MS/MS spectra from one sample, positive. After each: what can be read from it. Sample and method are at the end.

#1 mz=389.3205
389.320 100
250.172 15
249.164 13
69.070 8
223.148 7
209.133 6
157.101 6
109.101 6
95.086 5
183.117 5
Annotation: Tentative composition C29H41+. Confidence 0.69. It comes off at 8.0 min.
Annotated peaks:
  m/z 69.070 C5H9+
  m/z 95.086 C7H11+
  m/z 109.101 C8H13+
  m/z 157.101 C12H13+
  m/z 183.117 C14H15+
  m/z 209.133 C16H17+ loss of C13H24
  m/z 223.148 C17H19+ loss of C12H22
  m/z 249.164 C19H21+ loss of C10H20
  m/z 250.172 C19H22+•
  m/z 389.320 precursor

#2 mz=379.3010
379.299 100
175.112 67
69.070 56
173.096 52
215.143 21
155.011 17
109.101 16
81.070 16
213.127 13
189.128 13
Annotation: Tentative composition C27H39O+. A better scan would help confirm this. Confidence 0.65. It comes off at 8.0 min.
Annotated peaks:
  m/z 69.070 C5H9+
  m/z 81.070 C6H9+
  m/z 109.101 C8H13+
  m/z 173.096 C12H13O+
  m/z 175.112 C12H15O+
  m/z 189.128 C13H17O+ loss of C14H22
  m/z 213.127 C15H17O+ loss of C12H22
  m/z 215.143 C15H19O+ loss of C12H20
  m/z 379.299 precursor

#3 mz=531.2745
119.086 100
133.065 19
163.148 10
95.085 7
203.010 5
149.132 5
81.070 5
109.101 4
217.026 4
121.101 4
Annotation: Small ions: 163.148 C12H19+, 149.132 C11H17+, 119.086 C9H11+, 95.085 C7H11+. Candidate ion formulas, none certain: C28H44NaO6S+ 0.14. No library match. It comes off at 8.0 min.

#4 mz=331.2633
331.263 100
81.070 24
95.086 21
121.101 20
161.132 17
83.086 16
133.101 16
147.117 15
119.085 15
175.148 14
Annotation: A weak lead: FA 22:4;O, C22H36O3, [M+H-H2O]+. Confidence 0.84. It comes off at 8.0 min.
Annotated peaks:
  m/z 81.070 C6H9+
  m/z 83.086 C6H11+
  m/z 95.086 C7H11+
  m/z 119.085 C9H11+
  m/z 133.101 C10H13+ loss of C12H22O2
  m/z 147.117 C11H15+ loss of C11H20O2
  m/z 161.132 C12H17+ loss of C10H18O2
  m/z 175.148 C13H19+ loss of C9H16O2
  m/z 331.263 precursor

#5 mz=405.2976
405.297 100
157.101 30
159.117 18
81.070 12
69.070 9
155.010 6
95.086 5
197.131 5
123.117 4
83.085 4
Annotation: Probably MG 20:2, C23H42O4, as [M+Na]+. This ion alone may not settle the call. Confidence 0.84. It comes off at 8.0 min.
Annotated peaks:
  m/z 69.070 C5H9+
  m/z 81.070 C6H9+
  m/z 83.085 C6H11+
  m/z 95.086 C7H11+
  m/z 123.117 C9H15+
  m/z 157.101 C12H13+
  m/z 159.117 C12H15+
  m/z 405.297 precursor

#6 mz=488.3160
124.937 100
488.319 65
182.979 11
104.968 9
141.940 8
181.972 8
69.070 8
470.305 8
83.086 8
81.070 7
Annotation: Small ions: 83.086 C6H11+, 81.070 C6H9+, 69.070 C5H9+. No confident formula. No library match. It comes off at 8.1 min.

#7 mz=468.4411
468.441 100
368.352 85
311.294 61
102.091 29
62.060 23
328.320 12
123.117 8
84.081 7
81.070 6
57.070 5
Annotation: Likely CCCCCCCCCCCCCCCCCC(=O)OCCN1C(C)(C)CC(O)CC1(C)C or a close isomer (C29H57NO3, [M+H]+). Likely class: Fatty Acyls. Confidence 0.72. It comes off at 8.2 min.
Structure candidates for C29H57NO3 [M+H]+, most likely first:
  CCCCCCCCCCCCCCCCCC(=O)OCCN1C(C)(C)CC(O)CC1(C)C: 0.72
  other: 0.28
Annotated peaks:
  m/z 57.070 C4H9+
  m/z 62.060 C2H8NO+
  m/z 81.070 C6H9+
  m/z 84.081 C5H10N+
  m/z 102.091 C5H12NO+
  m/z 123.117 C9H15+
  m/z 311.294 C20H39O2+ loss of C9H19NO
  m/z 368.352 C23H46NO2+ loss of C6H12O
  m/z 468.441 precursor

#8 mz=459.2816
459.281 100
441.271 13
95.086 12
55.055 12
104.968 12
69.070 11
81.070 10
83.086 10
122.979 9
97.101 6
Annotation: Precursor loses H2O to 441.271. Small ions: 97.101 C7H13+, 95.086 C7H11+, 83.086 C6H11+, 81.070 C6H9+, 69.070 C5H9+, 55.055 C4H7+. Candidate ion formulas, none certain: C21H39N4O7+ 0.48. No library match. It comes off at 8.2 min.

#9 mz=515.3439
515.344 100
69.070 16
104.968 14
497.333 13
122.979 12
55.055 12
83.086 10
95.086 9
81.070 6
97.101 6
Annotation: Precursor loses H2O to 497.333. Small ions: 97.101 C7H13+, 95.086 C7H11+, 83.086 C6H11+, 81.070 C6H9+, 69.070 C5H9+, 55.055 C4H7+. No confident formula. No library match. It comes off at 8.2 min.

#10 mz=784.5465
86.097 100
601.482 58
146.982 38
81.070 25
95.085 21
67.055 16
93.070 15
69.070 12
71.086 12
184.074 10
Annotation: Small ions: 95.085 C7H11+, 93.070 C7H9+, 86.097 C5H12N+, 81.070 C6H9+, 71.086 C5H11+, 69.070 C5H9+, 67.055 C5H7+. No confident formula. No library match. It comes off at 8.3 min.

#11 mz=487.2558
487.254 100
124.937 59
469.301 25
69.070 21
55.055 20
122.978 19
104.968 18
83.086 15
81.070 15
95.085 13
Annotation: Small ions: 95.085 C7H11+, 83.086 C6H11+, 81.070 C6H9+, 69.070 C5H9+, 55.055 C4H7+. No confident formula. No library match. It comes off at 8.3 min.

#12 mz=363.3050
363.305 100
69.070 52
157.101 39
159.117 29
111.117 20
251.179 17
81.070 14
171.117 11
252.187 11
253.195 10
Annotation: Tentative composition C27H39+. Confidence 0.87. It comes off at 8.3 min.
Annotated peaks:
  m/z 69.070 C5H9+
  m/z 81.070 C6H9+
  m/z 111.117 C8H15+
  m/z 157.101 C12H13+
  m/z 159.117 C12H15+
  m/z 171.117 C13H15+ loss of C14H24
  m/z 251.179 C19H23+ loss of C8H16
  m/z 252.187 C19H24+•
  m/z 253.195 C19H25+ loss of C8H14
  m/z 363.305 precursor

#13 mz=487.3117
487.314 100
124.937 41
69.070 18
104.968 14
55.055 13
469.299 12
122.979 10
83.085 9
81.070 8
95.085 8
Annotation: Small ions: 95.085 C7H11+, 83.085 C6H11+, 81.070 C6H9+, 69.070 C5H9+. No confident formula. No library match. It comes off at 8.4 min.

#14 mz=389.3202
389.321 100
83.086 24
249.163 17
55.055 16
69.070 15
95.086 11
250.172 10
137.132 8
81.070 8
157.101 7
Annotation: Tentative composition C29H41+. Confidence 0.78. It comes off at 8.4 min.
Annotated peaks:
  m/z 55.055 C4H7+
  m/z 69.070 C5H9+
  m/z 81.070 C6H9+
  m/z 83.086 C6H11+
  m/z 95.086 C7H11+
  m/z 137.132 C10H17+
  m/z 157.101 C12H13+
  m/z 249.163 C19H21+ loss of C10H20
  m/z 250.172 C19H22+•
  m/z 389.321 precursor

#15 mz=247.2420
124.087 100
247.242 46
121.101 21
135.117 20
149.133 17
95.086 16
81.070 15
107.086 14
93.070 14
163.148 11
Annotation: Ion formula C18H31+; adduct and structure open. Confidence 1.00. It comes off at 8.4 min.
Structure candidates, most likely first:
  octadeca-7,9,12-trien-6-ol, CCCCCC=CCC=CC=CC(O)CCCCC as [M+H-H2O]+: 0.16
  octadeca-9,12,15-trien-8-ol, CCC=CCC=CCC=CC(O)CCCCCCC as [M+H-H2O]+: 0.08
  octadeca-3,6,9,12-tetraene, CCC=CCC=CCC=CCC=CCCCCC as [M+H]+: 0.06
  other: 0.70
Annotated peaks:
  m/z 81.070 C6H9+ loss of C12H22
  m/z 93.070 C7H9+ loss of C11H22
  m/z 95.086 C7H11+ loss of C11H20
  m/z 107.086 C8H11+ loss of C10H20
  m/z 135.117 C10H15+ loss of C8H16
  m/z 149.133 C11H17+ loss of C7H14
  m/z 163.148 C12H19+ loss of C6H12
  m/z 247.242 precursor

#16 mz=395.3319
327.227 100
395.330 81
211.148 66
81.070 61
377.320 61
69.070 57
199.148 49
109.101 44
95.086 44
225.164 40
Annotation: Ion formula C28H43O+; adduct and structure open. Likely class: Steroids and steroid derivatives. Confidence 1.00. It comes off at 8.4 min.
Annotated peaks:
  m/z 69.070 C5H9+
  m/z 81.070 C6H9+
  m/z 95.086 C7H11+
  m/z 109.101 C8H13+
  m/z 199.148 C15H19+ loss of C13H24O
  m/z 211.148 C16H19+ loss of C12H24O
  m/z 225.164 C17H21+ loss of C11H22O
  m/z 377.320 C28H41+ loss of H2O
  m/z 395.330 precursor

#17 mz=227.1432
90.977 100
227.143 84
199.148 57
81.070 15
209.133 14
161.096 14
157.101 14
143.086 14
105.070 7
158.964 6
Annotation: Ion formula C16H19O+; adduct and structure open. Confidence 1.00. It comes off at 8.5 min.
Annotated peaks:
  m/z 81.070 C6H9+ loss of C10H10O
  m/z 105.070 C8H9+ loss of C8H10O
  m/z 143.086 C11H11+ loss of C5H8O
  m/z 157.101 C12H13+ loss of C4H6O
  m/z 161.096 C11H13O+ loss of C5H6
  m/z 199.148 C15H19+ loss of CO
  m/z 209.133 C16H17+ loss of H2O
  m/z 227.143 precursor

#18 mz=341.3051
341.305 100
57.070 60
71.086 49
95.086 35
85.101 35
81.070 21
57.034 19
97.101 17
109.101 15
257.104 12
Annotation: A weak lead: MG 18:0, C21H42O4, [M+H-H2O]+. Confidence 0.56. It comes off at 8.5 min.
Annotated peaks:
  m/z 57.034 C3H5O+
  m/z 57.070 C4H9+
  m/z 71.086 C5H11+
  m/z 81.070 C6H9+
  m/z 85.101 C6H13+
  m/z 95.086 C7H11+
  m/z 97.101 C7H13+
  m/z 109.101 C8H13+
  m/z 341.305 precursor

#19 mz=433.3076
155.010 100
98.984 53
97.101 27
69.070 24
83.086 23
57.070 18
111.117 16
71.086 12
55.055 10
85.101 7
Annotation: Tentative composition C25H41N2O4+. A better scan would help confirm this. It comes off at 8.5 min.

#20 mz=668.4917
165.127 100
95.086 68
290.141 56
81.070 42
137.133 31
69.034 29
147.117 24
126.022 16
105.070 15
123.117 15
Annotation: Small ions: 165.127 C11H17O+, 147.117 C11H15+, 137.133 C10H17+, 123.117 C9H15+, 105.070 C8H9+, 95.086 C7H11+, 81.070 C6H9+, 69.034 C4H5O+. Candidate ion formulas, none certain: C38H70NO6S+ 0.11. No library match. It comes off at 8.5 min.

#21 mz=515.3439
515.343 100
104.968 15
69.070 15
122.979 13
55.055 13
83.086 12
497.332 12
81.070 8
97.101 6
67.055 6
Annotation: Small ions: 97.101 C7H13+, 83.086 C6H11+, 81.070 C6H9+, 69.070 C5H9+, 67.055 C5H7+, 55.055 C4H7+. No confident formula. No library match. It comes off at 8.6 min.

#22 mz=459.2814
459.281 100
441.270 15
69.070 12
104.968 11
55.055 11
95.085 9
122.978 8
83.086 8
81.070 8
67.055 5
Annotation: Small ions: 95.085 C7H11+, 83.086 C6H11+, 81.070 C6H9+, 69.070 C5H9+, 67.055 C5H7+, 55.055 C4H7+. No confident formula. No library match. It comes off at 8.6 min.

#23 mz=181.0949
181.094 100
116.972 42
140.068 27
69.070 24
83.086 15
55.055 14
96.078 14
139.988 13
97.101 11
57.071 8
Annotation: C7H14N2NaO2+; most likely C7H14N2O2 as [M+Na]+. No structure assigned. A better scan would help confirm this. Confidence 0.90. It comes off at 8.7 min.
Structure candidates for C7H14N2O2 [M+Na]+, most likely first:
  N-(diethylcarbamoyl)acetamide, CCN(CC)C(=O)NC(C)=O: 0.27
  other: 0.73
Annotated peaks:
  m/z 55.055 C4H7+ loss of C3H7N2NaO2
  m/z 57.071 C4H9+ loss of C3H5N2NaO2
  m/z 69.070 C5H9+ loss of C2H5N2NaO2
  m/z 83.086 C6H11+ loss of CH3N2NaO2
  m/z 96.078 C4H11NNa+ loss of C3H3NO2
  m/z 97.101 C7H13+ loss of HN2NaO2
  m/z 140.068 C5H11NNaO2+ loss of C2H3N
  m/z 181.094 precursor

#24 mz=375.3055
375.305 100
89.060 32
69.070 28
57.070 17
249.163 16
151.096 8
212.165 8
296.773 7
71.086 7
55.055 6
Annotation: Ion formula C28H39+; adduct and structure open. A better scan would help confirm this. It comes off at 8.7 min.

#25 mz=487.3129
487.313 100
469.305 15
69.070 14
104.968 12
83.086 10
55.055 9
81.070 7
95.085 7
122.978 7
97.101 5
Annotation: Small ions: 97.101 C7H13+, 95.085 C7H11+, 83.086 C6H11+, 81.070 C6H9+, 69.070 C5H9+, 55.055 C4H7+. No confident formula. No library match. It comes off at 8.7 min.

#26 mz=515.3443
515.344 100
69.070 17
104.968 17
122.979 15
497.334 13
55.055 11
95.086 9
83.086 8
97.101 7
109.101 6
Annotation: Precursor loses H2O to 497.334. Small ions: 109.101 C8H13+, 97.101 C7H13+, 95.086 C7H11+, 83.086 C6H11+, 69.070 C5H9+, 55.055 C4H7+. No confident formula. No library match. It comes off at 9.0 min.

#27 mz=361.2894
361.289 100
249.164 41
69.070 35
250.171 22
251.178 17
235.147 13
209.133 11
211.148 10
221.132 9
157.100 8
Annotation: Tentative composition C27H37+. Confidence 0.78. It comes off at 9.0 min.
Annotated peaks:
  m/z 69.070 C5H9+
  m/z 157.100 C12H13+
  m/z 209.133 C16H17+ loss of C11H20
  m/z 211.148 C16H19+ loss of C11H18
  m/z 221.132 C17H17+ loss of C10H20
  m/z 235.147 C18H19+ loss of C9H18
  m/z 249.164 C19H21+ loss of C8H16
  m/z 250.171 C19H22+•
  m/z 361.289 precursor

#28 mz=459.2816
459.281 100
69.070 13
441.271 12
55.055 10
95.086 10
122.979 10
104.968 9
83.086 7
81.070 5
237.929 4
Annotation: Precursor loses H2O to 441.271. Small ions: 95.086 C7H11+, 83.086 C6H11+, 81.070 C6H9+, 69.070 C5H9+, 55.055 C4H7+. No confident formula. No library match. It comes off at 9.0 min.

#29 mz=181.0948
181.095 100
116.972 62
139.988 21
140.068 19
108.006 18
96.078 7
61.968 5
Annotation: Tentative composition C7H14N2NaO2+. It comes off at 9.1 min.

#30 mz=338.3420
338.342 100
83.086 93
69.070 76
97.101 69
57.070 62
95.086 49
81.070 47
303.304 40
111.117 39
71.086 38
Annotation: C22H44NO+; most likely C22H43NO as [M+H]+. No structure assigned. Likely class: Fatty Acyls. Confidence 0.95. It comes off at 9.1 min.
Annotated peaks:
  m/z 57.070 C4H9+
  m/z 69.070 C5H9+
  m/z 71.086 C5H11+
  m/z 81.070 C6H9+
  m/z 83.086 C6H11+
  m/z 95.086 C7H11+
  m/z 97.101 C7H13+
  m/z 111.117 C8H15+
  m/z 303.304 C22H39+ loss of H2O + NH3
  m/z 338.342 precursor

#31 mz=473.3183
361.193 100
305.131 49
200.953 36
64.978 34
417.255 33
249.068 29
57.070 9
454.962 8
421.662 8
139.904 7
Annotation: C29H46O3P+; most likely C29H45O3P as [M+H]+. No structure assigned. Likely class: Benzene and substituted derivatives. Confidence 0.86. It comes off at 9.1 min.
Structure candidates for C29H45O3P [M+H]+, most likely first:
  CC(C)(C)c1ccc(OP(C)(=O)Oc2ccc(C(C)(C)C)cc2C(C)(C)C)c(C(C)(C)C)c1: 0.25
  bis(2,4-ditert-butylphenyl) methyl phosphite, COP(Oc1ccc(C(C)(C)C)cc1C(C)(C)C)Oc1ccc(C(C)(C)C)cc1C(C)(C)C: 0.14
  Cc1cc(C(C)(C)C)c(OP(O)Oc2ccc(C(C)(C)C)cc2C(C)(C)C)c(C(C)(C)C)c1: 0.11
  other: 0.50
Annotated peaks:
  m/z 57.070 C4H9+
  m/z 249.068 C13H14O3P+
  m/z 305.131 C17H22O3P+ loss of C12H24
  m/z 361.193 C21H30O3P+ loss of C8H16
  m/z 417.255 C25H38O3P+ loss of C4H8

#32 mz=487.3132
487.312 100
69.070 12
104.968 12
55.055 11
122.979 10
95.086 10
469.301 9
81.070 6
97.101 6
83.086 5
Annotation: Small ions: 97.101 C7H13+, 95.086 C7H11+, 83.086 C6H11+, 81.070 C6H9+, 69.070 C5H9+, 55.055 C4H7+. No confident formula. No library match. It comes off at 9.1 min.

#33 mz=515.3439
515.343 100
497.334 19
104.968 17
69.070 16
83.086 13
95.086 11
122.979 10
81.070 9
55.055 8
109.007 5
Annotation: Precursor loses H2O to 497.334. Small ions: 95.086 C7H11+, 83.086 C6H11+, 81.070 C6H9+, 69.070 C5H9+. No confident formula. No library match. It comes off at 9.3 min.

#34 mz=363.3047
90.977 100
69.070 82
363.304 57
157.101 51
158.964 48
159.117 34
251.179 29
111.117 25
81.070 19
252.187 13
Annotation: Ion formula C27H39+; adduct and structure open. Likely class: Steroids and steroid derivatives. A better scan would help confirm this. Confidence 0.95. It comes off at 9.3 min.
Annotated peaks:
  m/z 69.070 C5H9+
  m/z 81.070 C6H9+
  m/z 111.117 C8H15+
  m/z 157.101 C12H13+
  m/z 159.117 C12H15+
  m/z 251.179 C19H23+ loss of C8H16
  m/z 252.187 C19H24+•
  m/z 363.304 precursor

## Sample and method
Source given for the study: environmental samples
Instrument: Q Exactive
Preparation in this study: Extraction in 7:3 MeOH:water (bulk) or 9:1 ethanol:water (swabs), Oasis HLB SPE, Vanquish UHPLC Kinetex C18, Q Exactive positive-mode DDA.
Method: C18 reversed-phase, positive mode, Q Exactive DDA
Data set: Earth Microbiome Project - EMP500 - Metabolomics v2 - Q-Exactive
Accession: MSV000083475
